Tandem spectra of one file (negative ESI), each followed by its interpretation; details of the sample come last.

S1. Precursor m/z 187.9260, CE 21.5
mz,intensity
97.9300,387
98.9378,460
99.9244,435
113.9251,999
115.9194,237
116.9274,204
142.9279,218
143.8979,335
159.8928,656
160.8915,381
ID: Reads as inorganic or metal-containing ion. The spectrum may be mixed. Retention 0.2 min.

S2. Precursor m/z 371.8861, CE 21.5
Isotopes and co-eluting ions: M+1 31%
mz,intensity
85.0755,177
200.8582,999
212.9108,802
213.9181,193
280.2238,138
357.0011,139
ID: Reads as inorganic or metal-containing ion. Retention 0.2 min.

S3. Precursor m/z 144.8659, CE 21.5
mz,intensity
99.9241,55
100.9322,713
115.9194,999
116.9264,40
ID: Reads as inorganic or metal-containing ion. The spectrum may be mixed. Retention 0.2 min.

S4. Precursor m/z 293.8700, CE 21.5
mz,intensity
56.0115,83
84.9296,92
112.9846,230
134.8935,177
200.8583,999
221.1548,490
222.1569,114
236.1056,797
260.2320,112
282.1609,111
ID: Reads as inorganic or metal-containing ion. The spectrum may be mixed. Retention 0.2 min.

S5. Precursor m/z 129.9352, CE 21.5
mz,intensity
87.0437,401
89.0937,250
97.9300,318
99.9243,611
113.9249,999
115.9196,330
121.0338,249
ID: Reads as inorganic or metal-containing ion. Retention 0.2 min.

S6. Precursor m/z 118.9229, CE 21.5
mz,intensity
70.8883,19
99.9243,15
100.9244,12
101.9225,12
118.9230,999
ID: Reads as inorganic or metal-containing ion. Retention 0.2 min.

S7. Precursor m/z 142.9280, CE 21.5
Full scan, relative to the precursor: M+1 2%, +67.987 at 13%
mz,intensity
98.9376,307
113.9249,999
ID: Reads as inorganic or metal-containing ion. This scan alone may not settle the call. Retention 0.2 min.

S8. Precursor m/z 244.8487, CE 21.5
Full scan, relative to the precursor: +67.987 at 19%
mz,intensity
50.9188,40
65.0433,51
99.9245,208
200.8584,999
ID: Reads as inorganic or metal-containing ion. Retention 0.2 min.

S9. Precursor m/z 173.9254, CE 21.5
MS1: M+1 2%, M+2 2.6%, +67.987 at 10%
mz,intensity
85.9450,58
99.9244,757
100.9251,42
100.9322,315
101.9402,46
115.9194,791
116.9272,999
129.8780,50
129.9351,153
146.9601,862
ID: Reads as inorganic or metal-containing ion. Retention 0.2 min.

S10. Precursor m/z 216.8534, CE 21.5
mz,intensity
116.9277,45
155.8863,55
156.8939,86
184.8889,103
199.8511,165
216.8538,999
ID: Reads as inorganic or metal-containing ion. Retention 0.2 min.

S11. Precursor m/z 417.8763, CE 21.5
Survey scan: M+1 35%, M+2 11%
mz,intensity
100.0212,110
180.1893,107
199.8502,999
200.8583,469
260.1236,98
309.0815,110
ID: Reads as inorganic or metal-containing ion. This scan alone may not settle the call. Retention 0.2 min.

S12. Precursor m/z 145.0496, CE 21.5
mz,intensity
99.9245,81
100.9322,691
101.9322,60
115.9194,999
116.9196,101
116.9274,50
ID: Reads as inorganic or metal-containing ion. The spectrum may be mixed. Retention 0.3 min.

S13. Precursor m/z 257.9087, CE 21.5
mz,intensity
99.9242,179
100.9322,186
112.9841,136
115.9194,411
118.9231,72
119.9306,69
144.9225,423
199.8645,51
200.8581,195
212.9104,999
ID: Reads as inorganic or metal-containing ion. Retention 0.3 min.

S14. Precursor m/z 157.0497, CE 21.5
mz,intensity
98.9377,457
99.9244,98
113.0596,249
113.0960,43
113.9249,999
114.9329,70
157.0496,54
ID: Reads as inorganic or metal-containing ion. The spectrum may be mixed. Retention 0.3 min.

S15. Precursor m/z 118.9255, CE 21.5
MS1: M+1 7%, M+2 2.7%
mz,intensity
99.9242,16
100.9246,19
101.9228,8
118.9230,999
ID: Reads as inorganic or metal-containing ion. Retention 0.3 min.

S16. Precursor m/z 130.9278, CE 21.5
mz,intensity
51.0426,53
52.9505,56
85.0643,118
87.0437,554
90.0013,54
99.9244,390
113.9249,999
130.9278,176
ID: Reads as inorganic or metal-containing ion. The spectrum may be mixed. Retention 0.3 min.

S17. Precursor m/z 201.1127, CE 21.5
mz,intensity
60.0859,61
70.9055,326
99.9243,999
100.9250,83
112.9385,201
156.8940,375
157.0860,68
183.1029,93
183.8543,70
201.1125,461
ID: Reads as inorganic or metal-containing ion. This scan alone may not settle the call. The spectrum may be mixed. Retention 0.3 min.

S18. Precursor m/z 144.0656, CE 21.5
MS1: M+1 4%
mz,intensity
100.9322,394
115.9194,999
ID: Reads as inorganic or metal-containing ion. Retention 0.3 min.

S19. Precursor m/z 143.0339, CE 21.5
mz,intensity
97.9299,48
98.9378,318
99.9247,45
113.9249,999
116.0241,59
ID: Reads as inorganic or metal-containing ion. The spectrum may be mixed. Retention 0.3 min.

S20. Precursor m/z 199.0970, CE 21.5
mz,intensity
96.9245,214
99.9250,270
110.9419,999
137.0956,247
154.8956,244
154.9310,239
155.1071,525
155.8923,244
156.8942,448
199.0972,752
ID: Ion formula probably C10H15O4-. This scan alone may not settle the call. The spectrum may be mixed. Retention 0.3 min.

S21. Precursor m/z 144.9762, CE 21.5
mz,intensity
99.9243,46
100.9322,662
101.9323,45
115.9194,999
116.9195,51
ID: Reads as inorganic or metal-containing ion. The spectrum may be mixed. Retention 0.3 min.

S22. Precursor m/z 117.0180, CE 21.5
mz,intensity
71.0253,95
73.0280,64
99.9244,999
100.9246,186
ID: Reads as inorganic or metal-containing ion. The spectrum may be mixed. Retention 0.3 min.

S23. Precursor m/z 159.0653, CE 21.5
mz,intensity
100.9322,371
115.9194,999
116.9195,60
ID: Reads as inorganic or metal-containing ion. The spectrum may be mixed. Retention 0.3 min.

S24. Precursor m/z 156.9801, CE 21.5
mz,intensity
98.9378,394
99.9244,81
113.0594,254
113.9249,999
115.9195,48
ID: Reads as inorganic or metal-containing ion. The spectrum may be mixed. Retention 0.3 min.

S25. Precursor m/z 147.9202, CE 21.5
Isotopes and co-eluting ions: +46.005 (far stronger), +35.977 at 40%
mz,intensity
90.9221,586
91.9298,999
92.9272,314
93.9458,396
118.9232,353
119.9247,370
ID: Reads as inorganic or metal-containing ion. Retention 0.3 min.

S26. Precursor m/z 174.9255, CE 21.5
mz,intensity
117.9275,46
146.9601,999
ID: Reads as inorganic or metal-containing ion. The spectrum may be mixed. Retention 0.3 min.

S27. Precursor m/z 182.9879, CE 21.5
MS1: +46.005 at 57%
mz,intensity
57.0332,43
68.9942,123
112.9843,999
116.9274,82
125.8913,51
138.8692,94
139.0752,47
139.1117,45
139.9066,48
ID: Reads as inorganic or metal-containing ion. Retention 0.3 min.

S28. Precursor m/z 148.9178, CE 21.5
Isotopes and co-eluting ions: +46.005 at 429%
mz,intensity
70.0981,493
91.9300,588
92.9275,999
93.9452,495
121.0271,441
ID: Reads as inorganic or metal-containing ion. Retention 0.3 min.

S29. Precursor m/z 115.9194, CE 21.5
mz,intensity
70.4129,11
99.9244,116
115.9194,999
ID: Reads as inorganic or metal-containing ion. This scan alone may not settle the call. Retention 0.4 min.

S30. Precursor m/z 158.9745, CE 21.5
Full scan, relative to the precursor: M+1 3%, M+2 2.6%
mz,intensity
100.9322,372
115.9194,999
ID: Reads as inorganic or metal-containing ion. Retention 0.4 min.

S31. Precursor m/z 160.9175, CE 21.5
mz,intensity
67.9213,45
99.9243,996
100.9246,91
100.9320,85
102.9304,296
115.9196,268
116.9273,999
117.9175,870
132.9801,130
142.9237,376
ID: Reads as inorganic or metal-containing ion. The spectrum may be mixed. Retention 0.4 min.

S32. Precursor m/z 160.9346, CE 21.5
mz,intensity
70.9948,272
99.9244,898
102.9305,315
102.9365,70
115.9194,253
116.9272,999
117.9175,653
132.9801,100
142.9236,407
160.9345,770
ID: Reads as inorganic or metal-containing ion. The spectrum may be mixed. Retention 0.4 min.

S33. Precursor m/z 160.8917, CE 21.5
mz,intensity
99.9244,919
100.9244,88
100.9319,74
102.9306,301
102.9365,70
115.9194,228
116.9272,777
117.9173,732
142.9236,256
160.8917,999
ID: Reads as inorganic or metal-containing ion. The spectrum may be mixed. Retention 0.4 min.

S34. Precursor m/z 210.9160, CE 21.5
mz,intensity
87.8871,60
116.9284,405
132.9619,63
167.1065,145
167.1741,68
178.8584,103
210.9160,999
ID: Reads as inorganic or metal-containing ion. Retention 0.4 min.

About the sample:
Species: Solanum lycopersicum
Instrument: Thermo Q Exactive Plus Orbitrap
Preparation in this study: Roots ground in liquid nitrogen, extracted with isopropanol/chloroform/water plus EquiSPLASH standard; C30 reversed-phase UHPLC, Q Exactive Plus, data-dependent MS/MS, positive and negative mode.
This injection: strain: Moneymaker; material: roots; treatment: control (no waterlogging); method: C30 reversed phase, negative mode; extract: isopropanol/chloroform/methanol lipid extraction
Dataset: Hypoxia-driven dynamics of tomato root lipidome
